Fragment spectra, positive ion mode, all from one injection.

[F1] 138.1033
80.947:16 111.091:19[C6H11N2+] 138.103:100[C7H12N3+ precursor]
Interpretation: C7H12N3+; most likely C7H11N3 as [M+H]+. No structure assigned. Observed at 9.9 min.

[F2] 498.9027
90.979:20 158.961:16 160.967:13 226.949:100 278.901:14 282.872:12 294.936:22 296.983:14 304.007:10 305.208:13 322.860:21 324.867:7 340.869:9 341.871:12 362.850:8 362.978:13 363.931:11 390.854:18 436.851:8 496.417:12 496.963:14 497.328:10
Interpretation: Likely inorganic or metal-containing ion. This scan alone may not settle the call. Observed at 9.9 min.

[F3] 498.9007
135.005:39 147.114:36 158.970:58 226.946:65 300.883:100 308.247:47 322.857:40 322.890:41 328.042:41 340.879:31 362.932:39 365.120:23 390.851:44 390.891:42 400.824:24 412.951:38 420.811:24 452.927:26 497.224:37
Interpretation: Likely inorganic or metal-containing ion. This scan alone may not settle the call. Observed at 9.9 min.

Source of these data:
Sample origin: Homo sapiens
Instrument: maXis
Preparation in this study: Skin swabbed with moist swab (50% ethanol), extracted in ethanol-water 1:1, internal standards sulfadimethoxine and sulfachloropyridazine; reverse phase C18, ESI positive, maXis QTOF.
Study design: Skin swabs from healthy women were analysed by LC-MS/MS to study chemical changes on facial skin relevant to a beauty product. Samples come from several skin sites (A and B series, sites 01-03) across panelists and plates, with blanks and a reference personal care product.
Material: facial skin swab
Clinical group: healthy
Method: C18 reverse phase, ESI positive, maXis
Extract: ethanol-water 1:1
Study: Shiseido skin samples
Keywords: skin, beauty products
